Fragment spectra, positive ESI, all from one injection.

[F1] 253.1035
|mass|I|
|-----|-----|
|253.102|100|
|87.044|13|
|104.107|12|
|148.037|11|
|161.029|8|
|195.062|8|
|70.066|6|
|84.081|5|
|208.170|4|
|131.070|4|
By mass alone: 87.044 C4H7O2+. Retention 53 s.

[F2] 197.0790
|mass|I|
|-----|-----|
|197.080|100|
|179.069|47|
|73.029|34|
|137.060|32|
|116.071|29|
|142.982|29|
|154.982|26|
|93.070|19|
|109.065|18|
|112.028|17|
Mass differences fit H2O to 179.069. By mass alone: 116.071 C5H10NO2+, 93.070 C7H9+, 73.029 C3H5O2+. Retention 55 s.

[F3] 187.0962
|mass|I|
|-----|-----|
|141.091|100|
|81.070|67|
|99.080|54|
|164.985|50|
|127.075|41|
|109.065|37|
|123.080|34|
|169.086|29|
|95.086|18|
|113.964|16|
C9H15O4+; most likely C9H14O4 as [M+H]+. No structure assigned. This scan alone may not settle the call. Retention 56 s.
Peak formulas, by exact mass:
  169.086 = C9H13O3+ (loss of H2O)
  141.091 = C8H13O2+ (loss of CH2O2)
  127.075 = C7H11O2+ (loss of C2H4O2)
  123.080 = C8H11O+ (loss of CH2O2 + H2O)
  109.065 = C7H9O+ (loss of C2H6O3)
  99.080 = C6H11O+ (loss of C3H4O3)
  95.086 = C7H11+ (loss of C2H4O4)
  81.070 = C6H9+ (loss of C3H6O4)

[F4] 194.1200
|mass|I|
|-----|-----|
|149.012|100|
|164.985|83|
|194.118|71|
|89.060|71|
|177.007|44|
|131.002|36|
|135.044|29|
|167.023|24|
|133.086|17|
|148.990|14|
Composition C11H16NO2+; not identified further. Much of the strong signal is not assigned to this ion. Retention 54 s.

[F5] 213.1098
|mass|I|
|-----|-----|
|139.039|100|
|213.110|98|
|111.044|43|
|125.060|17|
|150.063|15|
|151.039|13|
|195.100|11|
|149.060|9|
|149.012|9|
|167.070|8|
Ion formula probably C9H18NaO4+. This spectrum alone may not be enough to confirm it. Retention 53 s.

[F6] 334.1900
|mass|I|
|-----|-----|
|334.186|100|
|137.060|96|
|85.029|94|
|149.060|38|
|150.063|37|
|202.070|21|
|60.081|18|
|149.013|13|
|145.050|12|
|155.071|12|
By mass alone: 85.029 C4H5O2+, 60.081 C3H10N+. Retention 52 s.

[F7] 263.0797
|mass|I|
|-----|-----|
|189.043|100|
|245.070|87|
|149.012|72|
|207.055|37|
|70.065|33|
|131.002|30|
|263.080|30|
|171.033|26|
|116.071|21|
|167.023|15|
Candidate ion formulas, none certain: C9H16N2O5P+ (score 0.32, explains 84%); C10H16ClN2O4+ (score 0.26, explains 87%). Mass differences fit H2O to 245.070. By mass alone: 116.071 C5H10NO2+, 70.065 C4H8N+. Retention 54 s.

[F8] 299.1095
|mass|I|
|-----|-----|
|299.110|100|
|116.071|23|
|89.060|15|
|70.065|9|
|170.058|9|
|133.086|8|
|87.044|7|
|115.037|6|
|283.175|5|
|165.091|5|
By mass alone: 116.071 C5H10NO2+, 89.060 C4H9O2+, 87.044 C4H7O2+, 70.065 C4H8N+. Retention 57 s.

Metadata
Organism: Homo sapiens
MS platform: Q Exactive
Material: feces
Method: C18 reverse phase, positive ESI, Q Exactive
Time: day 5
Extract: ethanol-water (9:1)
Keywords: SEED, untargeted metabolomics, fecal
